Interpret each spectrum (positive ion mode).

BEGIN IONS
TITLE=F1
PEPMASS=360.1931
84.0775 18
104.0523 21
105.0340 12
106.0630 8
116.0689 27
120.0802 100 C8H10N+
121.0818 11
133.1031 9
141.1025 11 C7H13N2O+
143.1177 14 C7H15N2O+
149.0988 10
159.0922 8
160.0412 11
163.1134 9
179.1109 8
181.0969 21 C9H13N2O2+ (loss of C10H13NO2)
183.1478 11 C10H19N2O+ (loss of C9H7NO3)
185.0773 9
200.1336 8
201.1052 9
213.1220 56 C10H17N2O3+ (loss of C9H9NO)
217.1336 26 C13H17N2O+ (loss of C6H9NO3)
229.0993 8 C18H13+ (loss of CH13N3O4)
229.1536 89 C11H21N2O3+ (loss of C8H5NO)
230.1566 22
245.0816 9
263.1392 12 C14H19N2O3+ (loss of C5H7NO)
333.0868 9
END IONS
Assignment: Likely formula C19H25N3O4 ([M+H]+, ion C19H26N3O4+). RT 115 s.
Structure candidates for C19H25N3O4 [M+H]+, most likely first: Phe-Pro-Pro, NC(Cc1ccccc1)C(=O)N1CCCC1C(=O)N1CCCC1C(=O)O, p=0.18; Pro-Phe-Pro, O=C(NC(Cc1ccccc1)C(=O)N1CCCC1C(=O)O)C1CCCN1, p=0.03; something else, p=0.79

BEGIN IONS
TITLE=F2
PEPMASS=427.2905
86.0925 4
98.0612 3
116.0699 11 C5H10NO2+
123.0796 4 C8H11O+
136.0740 4
159.0933 4
169.0992 5
169.1329 25 C9H17N2O+
170.1371 5
183.1487 19 C10H19N2O+
184.1527 7
185.1651 19 C10H21N2O+
189.1255 4 C13H17O+
197.1272 15 C10H17N2O2+
211.1439 24 C11H19N2O2+
212.1436 7 C15H18N+
215.1388 100 C10H19N2O3+
216.1426 9
217.1097 14 C13H15NO2+•
218.1141 5
224.1532 4
232.1322 41 C14H18NO2+ (loss of C7H21N3O3)
233.1362 5
234.1468 5 C14H20NO2+ (loss of C7H19N3O3)
249.1493 4
264.1200 4
310.2067 4
312.1904 3
END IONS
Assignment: Likely formula C21H38N4O5 ([M+H]+, ion C21H39N4O5+). RT 118 s.
Structure candidates for C21H38N4O5 [M+H]+, most likely first: CC(C)CC(NC(=O)C(N)C(C)C)C(=O)N1CCCC1C(=O)NC(C(=O)O)C(C)C, p=0.23; CCC(C)C(NC(=O)C(N)C(C)C)C(=O)N1CCCC1C(=O)NC(C(=O)O)C(C)C (in silico), p=0.09; something else, p=0.68

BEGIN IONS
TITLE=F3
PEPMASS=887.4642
120.0796 10 C8H10N+
126.0193 6
136.0747 9 C8H10NO+
155.0815 12 C7H11N2O2+
183.1496 7
211.1440 8 C11H19N2O2+
217.1336 9 C13H17N2O+
229.1543 12 C11H21N2O3+
233.1281 7 C13H17N2O2+
245.1272 11 C14H17N2O2+
261.1224 9 C14H17N2O3+
263.1405 9
286.1741 9 C13H24N3O4+
337.2208 29
365.2180 38
366.2209 13
383.2279 43
384.2358 7
462.2679 12
463.2662 7
480.2799 55
481.2825 15
484.2934 8
627.3519 18
628.3461 10
772.4017 20
773.4009 7
887.4637 100 C46H63N8O10+ (precursor)
END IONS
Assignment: Likely formula C46H62N8O10 ([M+H]+, ion C46H63N8O10+). Class: Carboxylic acids and derivatives. RT 131 s.
Structure candidates for C46H62N8O10 [M+H]+, most likely first: CCC(C)C(NC(=O)C1CCCN1C(=O)CNC(=O)C1CCCN1C(=O)C(Cc1ccccc1)NC(=O)C1CCCN1C(=O)C(N)Cc1ccc(O)cc1)C(=O)N1CCCC1C(=O)O, p=0.38; CC(C)CC(NC(=O)C1CCCN1C(=O)CNC(=O)C1CCCN1C(=O)C(Cc1ccccc1)NC(=O)C1CCCN1C(=O)C(N)Cc1ccc(O)cc1)C(=O)N1CCCC1C(=O)O (in silico), p=0.03; something else, p=0.59

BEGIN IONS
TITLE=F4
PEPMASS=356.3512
95.0879 3
97.1017 2 C7H13+
105.0667 2
109.1006 3 C8H13+
114.0371 2
131.0845 3
137.0585 5
139.0384 2
143.0821 1
151.0361 1
152.1050 1
159.1160 1
160.0430 2
160.1092 1
173.1340 2
184.2057 7 C12H26N+ (loss of C10H20O2)
185.2132 2
198.1868 2
199.1460 1
200.2001 23 C12H26NO+ (loss of C10H20O)
201.2036 2
202.2166 13 C12H28NO+ (loss of C10H18O)
203.0902 1
203.2175 2
214.1660 1
215.1141 1
239.1279 1
356.3511 100 C22H46NO2+ (precursor)
END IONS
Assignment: Tentative composition C22H46NO2+. RT 143 s.

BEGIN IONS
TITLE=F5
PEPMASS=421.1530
91.0544 4
106.0643 100 C7H8N+
107.0670 7
114.0017 7
114.0365 4 C5H8NS+
120.0801 6 C8H10N+
136.0772 5
146.0620 8 C6H12NOS+
147.0274 4 C5H7O5+
155.0791 6
160.0421 19 C6H10NO2S+
164.0529 6
170.0598 5 C11H8NO+
172.0371 4
174.0552 16 C10H8NO2+
175.0584 3
177.1016 30 C10H13N2O+
188.0618 4
189.0678 4
192.0474 17 C10H10NOS+
211.0688 5
218.0275 4
246.0578 4
246.1259 4
259.0834 4
305.0999 5
350.1161 8 C16H20N3O4S+ (loss of C3H5NO)
351.1253 4
END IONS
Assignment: Tentatively CC(N)C(=O)NC(C(=O)NC1C(=O)N2C1SC(C)(C)C2C(=O)O)c1ccccc1 or a related isomer (C19H24N4O5S, [M+H]+). Class: Peptidomimetics. RT 120 s.
Structure candidates for C19H24N4O5S [M+H]+, most likely first: CC(N)C(=O)NC(C(=O)NC1C(=O)N2C1SC(C)(C)C2C(=O)O)c1ccccc1, p=0.58; something else, p=0.42

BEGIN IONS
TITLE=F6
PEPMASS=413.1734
134.0592 17 C8H8NO+
162.0556 5
162.0901 55 C10H12NO+
163.0941 8
174.0910 30 C11H12NO+
175.0965 5
176.1068 8 C11H14NO+
178.0858 5 C10H12NO2+
184.0730 5
186.0898 4 C12H12NO+
188.1066 18 C12H14NO+
189.1124 11
190.0868 7
190.1225 24 C12H16NO+
191.1258 6
201.1146 13 C13H15NO+•
202.1221 42 C13H16NO+
203.1253 10
204.1026 12
204.1380 58 C13H18NO+
205.1414 7
214.1225 11 C14H16NO+ (loss of C5H13NO5S)
220.1324 8 C13H18NO2+ (loss of C6H11NO4S)
232.1326 81 C14H18NO2+ (loss of C5H11NO4S)
233.1360 13
250.1431 100 C14H20NO3+ (loss of C5H9NO3S)
251.1463 11
262.1171 4
END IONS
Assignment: Tentative composition C19H29N2O6S+. A better scan would help confirm this. RT 117 s.

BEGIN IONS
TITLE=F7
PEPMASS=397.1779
137.0831 3
147.0671 3
148.0752 12 C9H10NO+
149.0783 2
150.0905 4
164.1064 4 C10H14NO+
176.1067 17 C11H14NO+
177.1111 4
188.1076 5
190.1212 4
191.1289 2
192.1043 3
192.1378 23 C12H18NO+
193.1409 4
201.1146 4
204.1020 4 C12H14NO2+ (loss of C7H15NO3S)
206.1519 3
216.1374 25 C14H18NO+ (loss of C5H11NO4S)
217.1390 5
234.1486 100 C14H20NO2+ (loss of C5H9NO3S)
235.1518 12
END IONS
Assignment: Tentative composition C19H29N2O5S+. RT 128 s.

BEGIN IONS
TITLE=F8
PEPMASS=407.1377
106.0640 100 C7H8N+
107.0684 5
110.0712 3
114.0384 4
116.0692 4
118.0674 6 C5H12NS+
120.0786 3
129.1023 3
130.0476 3
133.0664 4
142.0288 3
146.0610 3
160.0424 17 C6H10NO2S+
163.0860 52 C9H11N2O+
164.0896 5
174.0548 16 C10H8NO2+
175.0575 3
189.0662 6
191.0820 6
192.0473 7 C10H10NOS+
197.0290 3
201.1282 3
202.0981 4
218.1147 4
229.1467 3
231.1010 5 C14H15O3+ (loss of C4H8N4O2S)
350.1207 3
391.1573 3
END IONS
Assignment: Tentatively CNC(=O)NC(C(=O)NC1C(=O)N2C1SC(C)(C)C2C(=O)O)c1ccccc1 or a related isomer (C18H22N4O5S, [M+H]+). Class: Peptidomimetics. RT 115 s.
Structure candidates for C18H22N4O5S [M+H]+, most likely first: CC1(C)SC2C(NC(=O)C(NC(=O)CN)c3ccccc3)C(=O)N2C1C(=O)O, p=0.30; CNC(=O)NC(C(=O)NC1C(=O)N2C1SC(C)(C)C2C(=O)O)c1ccccc1, p=0.11; something else, p=0.59

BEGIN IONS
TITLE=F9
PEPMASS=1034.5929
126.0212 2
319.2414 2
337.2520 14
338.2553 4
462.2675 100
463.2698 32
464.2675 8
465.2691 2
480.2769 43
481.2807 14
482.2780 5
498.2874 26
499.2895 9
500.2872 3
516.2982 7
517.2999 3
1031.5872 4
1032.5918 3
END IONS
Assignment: Likely formula C23H44N2O8S ([2M+NH4]+, ion C46H92N5O16S2+). Another ion of the same compound would help confirm this. RT 135 s.

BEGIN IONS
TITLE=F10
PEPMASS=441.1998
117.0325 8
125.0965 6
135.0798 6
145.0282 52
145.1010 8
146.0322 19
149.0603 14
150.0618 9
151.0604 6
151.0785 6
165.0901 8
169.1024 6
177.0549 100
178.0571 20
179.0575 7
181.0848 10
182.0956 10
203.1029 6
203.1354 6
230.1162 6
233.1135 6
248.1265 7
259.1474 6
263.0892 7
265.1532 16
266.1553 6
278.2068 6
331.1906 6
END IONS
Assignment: Tentative composition C24H29N2O6+. RT 135 s.

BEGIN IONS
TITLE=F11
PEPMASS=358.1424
84.0425 6
84.0781 5
102.0581 4
104.0514 22 C4H10NS+
109.1039 4
114.0431 5
116.0704 82 C5H10NO2+
120.0806 21 C8H10N+
121.0841 6
122.0585 12 C7H8NO+
129.1001 8
137.0619 5 C5H13O2S+
139.0866 5 C7H11N2O+
157.0554 5
157.0806 6
167.0802 100 C8H11N2O2+ (loss of C7H13NO3S)
168.0832 7
181.0969 7 C9H13N2O2+ (loss of C6H11NO3S)
189.1231 5 C8H17N2O3+ (loss of C7H7NO2S)
195.0768 13
215.0857 5
217.0813 5 C8H13N2O5+ (loss of C7H11NS)
217.1333 10 C13H17N2O+ (loss of C2H7NO4S)
229.1536 51 C11H21N2O3+ (loss of C4H3NO2S)
257.0861 5
263.1392 10 C14H19N2O3+ (loss of CH5NO2S)
267.0741 5
312.1893 5
END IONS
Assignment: Likely formula C15H23N3O5S ([M+H]+, ion C15H24N3O5S+). RT 113 s.
Structure candidates, most likely first: CSCCC(NC(=O)C1CCC(=O)N1)C(=O)N1CCCC1C(=O)O as [M+H]+ (in silico), p=0.20; Glu-Met-Pro, CSCCC(NC(=O)C(N)CCC(=O)O)C(=O)N1CCCC1C(=O)O as [M+H-H2O]+, p=0.04; something else, p=0.76

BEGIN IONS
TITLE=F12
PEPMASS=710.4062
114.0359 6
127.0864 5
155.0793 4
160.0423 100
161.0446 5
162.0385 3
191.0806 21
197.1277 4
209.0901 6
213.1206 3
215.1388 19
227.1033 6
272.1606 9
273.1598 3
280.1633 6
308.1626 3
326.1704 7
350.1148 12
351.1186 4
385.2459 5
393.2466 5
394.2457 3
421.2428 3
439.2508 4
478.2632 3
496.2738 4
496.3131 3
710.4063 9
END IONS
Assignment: Likely formula C33H55N7O10 ([M+H]+, ion C33H56N7O10+). Much of the strong signal is not assigned to this ion. RT 122 s.

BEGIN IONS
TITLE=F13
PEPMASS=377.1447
110.0698 8 C5H8N3+
120.0797 7 C8H10N+
129.0994 5
137.0593 22 C8H9O2+
157.0744 6 C10H9N2+
157.1040 6
161.0586 9 C10H9O2+
170.0655 5 C4H12NO6+
172.0851 23 C10H10N3+
188.1026 7 C7H14N3O3+ (loss of C10H7NO3)
189.0784 5
197.1332 6
198.0649 12 C11H8N3O+ (loss of C6H13NO5)
201.1195 6
204.1004 17 C12H14NO2+ (loss of C5H7N3O4)
204.1406 6
214.0971 8 C12H12N3O+ (loss of C5H9NO5)
216.0769 9
234.1458 7
243.0862 100
244.0907 13
245.0869 8 C8H13N4O5+ (loss of C9H8O)
257.1032 7
285.0985 19
339.1105 7
357.1190 14
375.1297 8
377.1480 10 C17H21N4O6+ (precursor)
END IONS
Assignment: [M+H]+ of C17H20N4O6; best candidate, uncertain: Riboflavin, Cc1cc2nc3c(=O)[nH]c(=O)nc-3n(CC(O)C(O)C(O)CO)c2cc1C. Class: Pteridines and derivatives. RT 114 s.
Structure candidates for C17H20N4O6 [M+H]+, most likely first: Riboflavin, Cc1cc2nc3c(=O)[nH]c(=O)nc-3n(CC(O)C(O)C(O)CO)c2cc1C, p=0.69; Cc1cc2nc3[nH]c(=O)n(CC(O)C(O)C(O)CO)c(=O)c3nc2cc1C, p=0.08; Cc1cccc2c1nc1c(=O)n(C)c(=O)nc-1n2CC(O)C(O)C(O)CO, p=0.05; Cc1cc(CC(O)C(O)C(O)CO)c2nc3[nH]c(=O)[nH]c(=O)c3nc2c1C, p=0.04; something else, p=0.14

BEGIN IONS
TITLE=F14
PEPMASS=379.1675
92.0552 4
111.0333 4
113.0383 5 C9H5+
114.0374 5 C5H8NS+
123.1163 4 C9H15+
131.0798 7 C5H11N2O2+
149.0966 5
161.0928 5
163.0815 4
173.0842 7
174.0891 5
175.0950 5 C8H15O4+
186.0772 4
188.1096 13 C9H18NOS+ (loss of C10H9NO3)
189.0910 5 C12H13O2+ (loss of C7H14N2O2S)
201.1184 8
202.1215 100 C13H16NO+ (loss of C6H11NO3S)
203.1259 22
207.1149 4
216.1348 11
217.1363 5 C10H21N2OS+ (loss of C9H6O3)
234.0662 5
234.0965 15
235.0996 5
241.1228 4
253.1304 5
277.1381 5
286.2337 6
END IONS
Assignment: Likely formula C19H26N2O4S ([M+H]+, ion C19H27N2O4S+). RT 138 s.

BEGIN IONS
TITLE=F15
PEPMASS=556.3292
119.0852 31 C9H11+
126.0204 62 C2H8NO3S+
145.0987 37
147.1181 58
159.1175 40
161.1317 47 C12H17+
171.1177 30
175.1497 37 C10H23S+
185.1299 35
197.0821 49
199.1494 33 C12H23S+
201.1651 36 C12H25S+
223.1490 29 C14H23S+
253.1946 54 C19H25+
255.2078 29 C19H27+
269.1869 80 C19H25O+
281.2239 30 C21H29+
349.2914 45
367.2978 37 C26H39O+ (loss of C3H11NO6S)
377.2808 58 C27H37O+ (loss of C2H13NO6S)
378.2861 35
395.2936 70
457.3264 69 C29H45O4+ (loss of H5NO3S)
502.2976 70 C29H44NO4S+ (loss of 3 H2O)
503.3016 33
504.3098 100
520.3019 30
521.3065 36
END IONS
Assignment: Likely formula C29H49NO7S ([M+H]+, ion C29H50NO7S+). Class: Steroids and steroid derivatives. RT 142 s.
Structure candidates for C29H49NO7S [M+H]+, most likely first: CC(=CCCC(C)C1CCC2C3C(O)C(O)C4CC(O)CCC4(C)C3CCC12C)C(=O)NCCS(=O)(=O)O (in silico), p=0.07; CC(CCCC(C)C1CCC2C3C(=O)CC4CC(O)CCC4(C)C3CC(O)C12C)C(=O)NCCS(=O)(=O)O (in silico), p=0.03; something else, p=0.90

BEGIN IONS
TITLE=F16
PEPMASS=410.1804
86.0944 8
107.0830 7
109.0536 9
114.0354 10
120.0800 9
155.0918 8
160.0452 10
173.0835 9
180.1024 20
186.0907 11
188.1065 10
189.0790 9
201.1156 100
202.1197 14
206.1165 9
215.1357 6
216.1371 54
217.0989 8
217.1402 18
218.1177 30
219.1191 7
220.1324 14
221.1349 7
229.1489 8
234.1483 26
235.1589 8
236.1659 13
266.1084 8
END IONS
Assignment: Tentative composition C20H28NO8+. A better scan would help confirm this. RT 122 s.

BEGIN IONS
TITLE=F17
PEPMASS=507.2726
85.0298 22
126.0215 75 C2H8NO3S+
144.1004 23 C7H14NO2+
145.1010 13 C11H13+
147.1153 18 C11H15+
159.1176 26
171.1171 17
173.1313 14 C13H17+
177.1636 18 C13H21+
187.1078 16 C8H15N2O3+
187.1463 17 C14H19+
195.1724 32 C13H23O+
240.1945 12 C14H26NO2+
241.1780 16 C14H25O3+
259.1887 37 C14H27O4+
269.1892 24 C19H25O+
285.1841 12
297.2041 24 C17H29O4+
313.2159 16 C21H29O2+ (loss of C2H14N2O6S)
330.1695 23
331.1874 73 C20H27O4+ (loss of C3H16N2O4S)
332.1930 15
333.2030 24 C20H29O4+ (loss of C3H14N2O4S)
348.1810 14 C16H30NO5S+ (loss of C7H13NO3)
382.2544 24
383.2888 24 C21H39N2O4+ (loss of C2H4O4S)
384.2719 100 C21H38NO5+ (loss of C2H5NO3S)
385.2761 22
END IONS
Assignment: Likely formula C23H42N2O8S ([M+H]+, ion C23H43N2O8S+). A better scan would help confirm this. RT 131 s.

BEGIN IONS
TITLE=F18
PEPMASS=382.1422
91.0524 17
106.0646 100 C7H8N+
110.0712 26 C5H8N3+
114.0352 44
118.0647 28 C8H8N+
120.0799 21 C8H10N+
126.0390 22 C2H8NO5+
127.0494 29 C5H7N2O2+
136.0742 16 C8H10NO+
160.0424 70 C6H10NO2S+
161.0438 16
172.0400 27
173.0706 77 C10H9N2O+
178.0860 88 C10H12NO2+
187.0544 52
197.0765 17
200.0363 22 C8H10NO3S+ (loss of C9H14N2O2)
201.0644 60 C11H9N2O2+ (loss of C6H15NO3S)
213.0664 25
216.0649 34
217.0422 22 C11H9N2OS+ (loss of C6H15NO4)
219.0732 21
233.0917 34 C12H13N2O3+ (loss of C5H11NO2S)
247.0770 23 C14H15O2S+ (loss of C3H9N3O3)
252.1068 16
259.0692 31 C13H11N2O4+ (loss of C4H13NOS)
285.1231 27 C16H17N2O3+ (loss of CH7NO2S)
333.0879 29 C16H17N2O4S+ (loss of CH7NO)
END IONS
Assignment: Likely formula C17H23N3O5S ([M+H]+, ion C17H24N3O5S+). Class: Carboxylic acids and derivatives. A better scan would help confirm this. RT 120 s.
Structure candidates for C17H23N3O5S [M+H]+, most likely first: COC(=O)C(NC(=O)C(N)c1ccccc1)C1NC(C(=O)O)C(C)(C)S1 (in silico), p=0.11; something else, p=0.89

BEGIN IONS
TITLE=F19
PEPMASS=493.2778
107.0852 15 C8H11+
109.1008 13 C8H13+
111.0798 31 C7H11O+
119.0841 15 C9H11+
121.1008 17 C9H13+
133.1022 28
135.1184 16
145.1015 22 C11H13+
147.1174 15
159.1152 22 C12H15+
161.1333 20
171.1173 25
175.1502 16
185.1296 20
187.1481 13 C14H19+
189.1258 16 C13H17O+
191.1440 18
199.1466 19 C15H19+
201.1640 13 C15H21+
255.2113 17
257.2238 17 C19H29+
271.2036 46 C19H27O+
281.2256 89 C21H29+
282.2282 22
299.1692 16 C12H27O8+ (loss of C15H14)
299.2357 100 C21H31O+ (loss of C6H10O7)
300.2393 27
317.2450 57 C21H33O2+ (loss of C6H8O6)
END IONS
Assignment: Tentative composition C27H41O8+. Class: Steroids and steroid derivatives. RT 142 s.
Structure candidates, most likely first: CC(=O)C1CCC2C3CC=C4CC(OC5OC(C(=O)O)C(O)C(O)C5O)CCC4(C)C3CCC12C as [M+H]+ (in silico), p=0.09; 17alpha-hydroxypregnanolone glucuronide, CC(=O)C1(O)CCC2C3CCC4CC(OC5OC(C(=O)O)C(O)C(O)C5O)CCC4(C)C3CCC21C as [M+H-H2O]+, p=0.03; something else, p=0.88

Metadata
Source: Mus musculus
Acquired on: impact
Genotype: ApoE knockout
Material: feces
Study: ApoE-Knockout Mice Hypoxia Antibiotics
Accession: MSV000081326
